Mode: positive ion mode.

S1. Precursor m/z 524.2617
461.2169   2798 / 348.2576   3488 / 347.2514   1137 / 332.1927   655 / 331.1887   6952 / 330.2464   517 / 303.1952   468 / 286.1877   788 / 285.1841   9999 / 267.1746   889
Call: Tentative formulas, best first: C26H42N3O4S2+ 0.19. It comes off at 1897 s.

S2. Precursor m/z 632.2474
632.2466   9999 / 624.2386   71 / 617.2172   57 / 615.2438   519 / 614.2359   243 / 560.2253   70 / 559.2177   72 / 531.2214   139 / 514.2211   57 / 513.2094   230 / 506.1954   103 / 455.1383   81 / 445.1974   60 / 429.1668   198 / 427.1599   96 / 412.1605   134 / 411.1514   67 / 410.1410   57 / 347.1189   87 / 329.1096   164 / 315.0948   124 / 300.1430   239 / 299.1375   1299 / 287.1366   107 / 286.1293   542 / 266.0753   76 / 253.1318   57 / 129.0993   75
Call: Precursor loses H2O to 614.2359, C8H13NO5 to 429.1668. It comes off at 1831 s.

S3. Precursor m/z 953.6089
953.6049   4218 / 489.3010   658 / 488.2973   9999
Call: [2M+Na]+ of C26H43NO6; best candidate, uncertain: glycocholic acid, CC(CCC(=O)NCC(=O)O)C1CCC2C3C(O)CC4CC(O)CCC4(C)C3CC(O)C12C. Another ion of the same compound would help confirm this. It comes off at 1915 s.

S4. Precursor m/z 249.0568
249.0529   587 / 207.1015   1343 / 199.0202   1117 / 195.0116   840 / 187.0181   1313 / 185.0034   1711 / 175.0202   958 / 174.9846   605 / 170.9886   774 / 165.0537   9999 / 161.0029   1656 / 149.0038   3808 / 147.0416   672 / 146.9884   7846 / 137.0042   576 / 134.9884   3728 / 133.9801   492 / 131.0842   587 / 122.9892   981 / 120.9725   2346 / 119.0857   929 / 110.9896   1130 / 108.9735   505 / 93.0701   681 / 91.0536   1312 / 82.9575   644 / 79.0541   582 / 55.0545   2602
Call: Fragments with one fitting formula: 119.0857 C9H11+, 93.0701 C7H9+, 91.0536 C7H7+, 79.0541 C6H7+, 55.0545 C4H7+. It comes off at 1837 s.

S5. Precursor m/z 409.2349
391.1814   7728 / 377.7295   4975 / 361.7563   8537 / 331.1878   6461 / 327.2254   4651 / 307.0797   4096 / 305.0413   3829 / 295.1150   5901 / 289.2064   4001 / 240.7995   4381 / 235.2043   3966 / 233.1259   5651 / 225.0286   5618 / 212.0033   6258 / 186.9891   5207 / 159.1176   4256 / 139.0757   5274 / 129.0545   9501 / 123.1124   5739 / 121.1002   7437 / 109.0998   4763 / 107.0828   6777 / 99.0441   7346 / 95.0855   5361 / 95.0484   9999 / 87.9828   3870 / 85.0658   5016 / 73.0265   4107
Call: Precursor loses C6H6 to 331.1878. Fragments with one fitting formula: 139.0757 C8H11O2+, 129.0545 C6H9O3+, 121.1002 C9H13+, 99.0441 C5H7O2+, 95.0855 C7H11+. It comes off at 1830 s.

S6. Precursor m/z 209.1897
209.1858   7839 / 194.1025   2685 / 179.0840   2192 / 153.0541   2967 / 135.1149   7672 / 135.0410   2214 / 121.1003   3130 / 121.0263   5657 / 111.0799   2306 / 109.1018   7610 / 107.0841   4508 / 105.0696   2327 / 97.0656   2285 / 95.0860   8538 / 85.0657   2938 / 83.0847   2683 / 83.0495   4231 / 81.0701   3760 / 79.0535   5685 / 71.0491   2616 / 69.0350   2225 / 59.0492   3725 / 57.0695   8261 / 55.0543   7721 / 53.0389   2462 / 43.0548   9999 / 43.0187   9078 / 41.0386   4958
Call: Composition C14H25O+; not identified further. It comes off at 1924 s.
Ranked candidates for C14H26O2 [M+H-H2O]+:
- 2,4,7,9-Tetramethyl-5-decyne-4,7-diol, CC(C)CC(C)(O)C#CC(C)(O)CC(C)C, p=0.22
- not listed, p=0.78
Annotated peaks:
- 41.0386: C3H5+ loss of C11H20O
- 43.0187: C2H3O+ loss of C12H22
- 43.0548: C3H7+ loss of C11H18O
- 53.0389: C4H5+ loss of C10H20O
- 55.0543: C4H7+ loss of C10H18O
- 57.0695: C4H9+ loss of C10H16O
- 59.0492: C3H7O+ loss of C11H18
- 71.0491: C4H7O+ loss of C10H18
- 79.0535: C6H7+ loss of C8H18O
- 81.0701: C6H9+ loss of C8H16O
- 83.0495: C5H7O+ loss of C9H18
- 83.0847: C6H11+ loss of C8H14O
- 95.0860: C7H11+ loss of C7H14O
- 97.0656: C6H9O+ loss of C8H16
- 105.0696: C8H9+ loss of C6H16O
- 109.1018: C8H13+ loss of C6H12O
- 111.0799: C7H11O+ loss of C7H14
- 121.1003: C9H13+ loss of C5H12O

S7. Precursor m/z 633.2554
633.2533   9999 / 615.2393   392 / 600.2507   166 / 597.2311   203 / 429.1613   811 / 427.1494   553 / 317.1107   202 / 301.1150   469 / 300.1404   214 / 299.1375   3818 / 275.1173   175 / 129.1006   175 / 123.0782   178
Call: Best ion formula, uncertain: C33H37N4O9+. It comes off at 1835 s.
Annotated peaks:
- 275.1173: C18H15N2O+
- 299.1375: C17H19N2O3+
- 427.1494: C22H23N2O7+
- 429.1613: C17H25N4O9+
- 597.2311: C33H33N4O7+ loss of 2 H2O
- 633.2533: C33H37N4O9+ precursor

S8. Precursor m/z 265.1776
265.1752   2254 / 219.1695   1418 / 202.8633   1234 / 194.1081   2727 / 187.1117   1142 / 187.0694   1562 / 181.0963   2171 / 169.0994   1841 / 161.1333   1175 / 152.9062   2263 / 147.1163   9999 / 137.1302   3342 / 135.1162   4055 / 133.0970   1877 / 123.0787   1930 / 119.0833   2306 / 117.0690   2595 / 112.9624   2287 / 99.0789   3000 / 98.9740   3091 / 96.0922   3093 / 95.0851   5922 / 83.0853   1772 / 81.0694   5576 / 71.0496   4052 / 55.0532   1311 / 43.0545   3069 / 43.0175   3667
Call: Fragments with one fitting formula: 147.1163 C11H15+, 135.1162 C10H15+, 133.0970 C5H13N2O2+, 117.0690 C9H9+, 95.0851 C7H11+, 83.0853 C6H11+, 81.0694 C6H9+, 71.0496 C4H7O+, 43.0545 C3H7+, 43.0175 C2H3O+. It comes off at 1926 s.

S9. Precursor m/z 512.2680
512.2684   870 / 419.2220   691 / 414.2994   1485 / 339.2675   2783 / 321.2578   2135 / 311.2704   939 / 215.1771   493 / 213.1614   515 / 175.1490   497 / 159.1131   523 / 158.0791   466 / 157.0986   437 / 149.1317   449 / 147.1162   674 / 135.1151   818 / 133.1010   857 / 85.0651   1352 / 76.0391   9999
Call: Best ion formula, uncertain: C26H42NO7S+. Likely class: Steroids and steroid derivatives. It comes off at 1853 s.
Ranked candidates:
- CC(CCC(=O)NCC(=O)O)C1CCC2C3CC=C4CC(OS(=O)(=O)O)CCC4(C)C3CCC12C as [M+H]+, p=0.27
- CC(CCC(=O)NCC(=O)O)C1CCC2C3C(O)CC4CC(OS(=O)(=O)O)CCC4(C)C3CCC12C as [M+H-H2O]+, p=0.05
- not listed, p=0.68
Annotated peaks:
- 76.0391: C2H6NO2+
- 85.0651: C5H9O+
- 133.1010: C10H13+
- 147.1162: C11H15+
- 149.1317: C11H17+
- 321.2578: C24H33+ loss of C2H9NO7S
- 339.2675: C24H35O+ loss of C2H7NO6S
- 414.2994: C26H40NO3+ loss of H2O4S
- 512.2684: C26H42NO7S+ precursor

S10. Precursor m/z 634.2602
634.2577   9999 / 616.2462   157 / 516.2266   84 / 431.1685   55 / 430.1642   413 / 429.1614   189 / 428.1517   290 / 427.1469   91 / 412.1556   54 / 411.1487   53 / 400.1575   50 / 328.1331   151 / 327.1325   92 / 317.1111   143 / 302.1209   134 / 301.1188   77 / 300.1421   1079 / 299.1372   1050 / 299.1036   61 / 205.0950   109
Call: Tentative formulas, best first: C30H40N3O12+ 0.10. Precursor loses H2O to 616.2462. It comes off at 1870 s.

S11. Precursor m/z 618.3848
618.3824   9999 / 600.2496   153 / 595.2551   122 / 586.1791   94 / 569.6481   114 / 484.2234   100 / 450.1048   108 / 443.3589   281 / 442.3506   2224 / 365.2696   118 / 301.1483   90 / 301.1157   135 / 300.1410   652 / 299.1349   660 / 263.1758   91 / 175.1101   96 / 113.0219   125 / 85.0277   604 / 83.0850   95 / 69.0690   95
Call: Precursor loses C6H8O6 to 442.3506. Fragments with one fitting formula: 85.0277 C4H5O2+. It comes off at 1845 s.

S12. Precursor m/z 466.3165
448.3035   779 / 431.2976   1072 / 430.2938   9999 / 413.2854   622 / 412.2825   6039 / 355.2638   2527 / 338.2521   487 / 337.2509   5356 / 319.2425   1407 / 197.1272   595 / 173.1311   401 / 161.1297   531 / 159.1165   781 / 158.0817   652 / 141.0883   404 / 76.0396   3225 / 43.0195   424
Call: [M+H]+ of C26H43NO6; best candidate, uncertain: glycohyocholic acid, CC(CCC(=O)NCC(=O)O)C1CCC2C3C(O)C(O)C4CC(O)CCC4(C)C3CCC12C. It comes off at 1803 s.
Ranked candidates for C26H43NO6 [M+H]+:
- glycohyocholic acid, CC(CCC(=O)NCC(=O)O)C1CCC2C3C(O)C(O)C4CC(O)CCC4(C)C3CCC12C, p=0.65
- not listed, p=0.35
Annotated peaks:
- 76.0396: C2H6NO2+
- 158.0817: C7H12NO3+
- 159.1165: C12H15+
- 173.1311: C13H17+
- 319.2425: C24H31+ loss of C2H13NO6
- 337.2509: C24H33O+ loss of C2H11NO5
- 355.2638: C24H35O2+ loss of C2H9NO4
- 412.2825: C26H38NO3+ loss of 3 H2O
- 430.2938: C26H40NO4+ loss of 2 H2O
- 448.3035: C26H42NO5+ loss of H2O

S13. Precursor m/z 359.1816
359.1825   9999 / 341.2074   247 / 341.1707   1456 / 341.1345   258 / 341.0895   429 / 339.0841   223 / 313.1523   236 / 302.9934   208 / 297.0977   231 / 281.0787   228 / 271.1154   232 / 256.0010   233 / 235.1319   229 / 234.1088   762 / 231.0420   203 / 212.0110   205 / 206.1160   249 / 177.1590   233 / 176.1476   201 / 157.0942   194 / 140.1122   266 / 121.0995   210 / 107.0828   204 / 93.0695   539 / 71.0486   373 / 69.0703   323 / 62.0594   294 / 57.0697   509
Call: Tentative formulas, best first: C16H27N2O7+ 0.85. If right, neutral C16H26N2O7, [M+H]+. If C16H27N2O7+: main product ions: 341.1707 C16H25N2O6+, 235.1319 C14H19O3+, 177.1590 C8H21N2O2+, 93.0695 C7H9+, 71.0486 C4H7O+, 69.0703 C5H9+, 62.0594 C2H8NO+, 57.0697 C4H9+. Precursor loses H2O to 341.1707. It comes off at 1810 s.

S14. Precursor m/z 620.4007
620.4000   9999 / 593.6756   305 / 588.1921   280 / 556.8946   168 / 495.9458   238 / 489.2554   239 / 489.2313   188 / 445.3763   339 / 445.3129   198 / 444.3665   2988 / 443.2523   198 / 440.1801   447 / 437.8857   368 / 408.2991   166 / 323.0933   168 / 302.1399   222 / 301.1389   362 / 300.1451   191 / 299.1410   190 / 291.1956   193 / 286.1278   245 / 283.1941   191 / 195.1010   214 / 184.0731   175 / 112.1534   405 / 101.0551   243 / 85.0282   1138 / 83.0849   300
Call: Precursor loses C6H8O6 to 444.3665. Fragments with one fitting formula: 85.0282 C4H5O2+, 83.0849 C6H11+. It comes off at 1928 s.

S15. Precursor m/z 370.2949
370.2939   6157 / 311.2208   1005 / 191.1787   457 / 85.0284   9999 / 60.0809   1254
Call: Ion C21H40NO4+, likely [M]+ of C21H40NO4; structure open. It comes off at 1920 s.
Annotated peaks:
- 60.0809: C3H10N+
- 85.0284: C4H5O2+
- 191.1787: C14H23+ loss of C7H17NO4
- 311.2208: C18H31O4+ loss of C3H9N
- 370.2939: C21H40NO4+ precursor

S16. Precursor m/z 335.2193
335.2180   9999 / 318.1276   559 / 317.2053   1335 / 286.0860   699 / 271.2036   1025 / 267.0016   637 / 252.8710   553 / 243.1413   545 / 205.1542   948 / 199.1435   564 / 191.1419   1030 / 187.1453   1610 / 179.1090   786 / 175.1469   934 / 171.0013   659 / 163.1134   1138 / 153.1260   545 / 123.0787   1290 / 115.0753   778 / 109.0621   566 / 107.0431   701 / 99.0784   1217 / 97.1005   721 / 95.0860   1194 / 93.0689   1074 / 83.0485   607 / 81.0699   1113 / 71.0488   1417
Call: Best ion formula, uncertain: C18H32NaO4+. It comes off at 1855 s.
Annotated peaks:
- 71.0488: C4H7O+
- 81.0699: C6H9+
- 83.0485: C5H7O+
- 93.0689: C7H9+
- 95.0860: C7H11+
- 97.1005: C7H13+
- 109.0621: C5H10NaO+
- 115.0753: C6H11O2+
- 123.0787: C6H12NaO+
- 175.1469: C13H19+ loss of C5H13NaO4
- 191.1419: C13H19O+ loss of C5H13NaO3
- 271.2036: C17H28NaO+ loss of CH2O2 + H2O
- 335.2180: C18H32NaO4+ precursor

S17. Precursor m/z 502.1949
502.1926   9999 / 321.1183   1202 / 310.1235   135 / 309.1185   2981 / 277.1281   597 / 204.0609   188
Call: Best ion formula, uncertain: C26H29N3NaO6+. It comes off at 1847 s.
Ranked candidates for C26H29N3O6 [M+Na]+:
- C=CC1=C(C)C(=Cc2[nH]c(Cc3[nH]c(C=O)c(C)c3CCC(=O)O)c(CCC(=O)O)c2C)NC1=O, p=0.21
- C=CC1=C(C)C(=O)NC1=Cc1[nH]c(Cc2[nH]c(C=O)c(C)c2CCC(=O)O)c(CCC(=O)O)c1C, p=0.17
- not listed, p=0.62
Annotated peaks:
- 204.0609: C6H10N3O5+
- 277.1281: C13H20NNaO4+•
- 321.1183: C14H20NNaO6+•
- 502.1926: C26H29N3NaO6+ precursor

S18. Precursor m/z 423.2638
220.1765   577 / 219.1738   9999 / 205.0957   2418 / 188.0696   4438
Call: Likely CC(C)(C)c1cc(CNC(Cc2c[nH]c3ccccc23)C(=O)O)cc(C(C)(C)C)c1O (C26H34N2O3, [M+H]+). It comes off at 1804 s.
Ranked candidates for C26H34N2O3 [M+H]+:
- CC(C)(C)c1cc(CNC(Cc2c[nH]c3ccccc23)C(=O)O)cc(C(C)(C)C)c1O, p=0.74
- not listed, p=0.26
Annotated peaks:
- 188.0696: C11H10NO2+ (piece *C(Cc1c[nH]c2ccccc12)C(=O)O)
- 205.0957: C11H13N2O2+ (piece *NC(Cc1c[nH]c2ccccc12)C(=O)O)
- 219.1738: C15H23O+ (piece *Cc1cc(C(C)(C)C)c(O)c(C(C)(C)C)c1)

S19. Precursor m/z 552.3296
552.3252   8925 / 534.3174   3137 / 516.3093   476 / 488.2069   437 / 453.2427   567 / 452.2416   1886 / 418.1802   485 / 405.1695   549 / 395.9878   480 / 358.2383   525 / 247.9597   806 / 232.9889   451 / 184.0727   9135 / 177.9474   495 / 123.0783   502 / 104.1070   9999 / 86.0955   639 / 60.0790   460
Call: Tentatively the lipid LPC 18:2;O2 (C26H50NO9P, [M+H]+). It comes off at 1822 s.
Annotated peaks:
- 86.0955: C5H12N+
- 104.1070: C5H14NO+
- 184.0727: C5H15NO4P+
- 452.2416: C20H39NO8P+ loss of C6H12O
- 516.3093: C26H47NO7P+ loss of 2 H2O
- 534.3174: C26H49NO8P+ loss of H2O
- 552.3252: C26H51NO9P+ precursor

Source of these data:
Source: Homo sapiens
Instrument: 6545 Q-TOF LC/MS
Project: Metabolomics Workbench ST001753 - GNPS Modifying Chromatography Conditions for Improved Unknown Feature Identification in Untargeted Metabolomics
Tags: GNPS
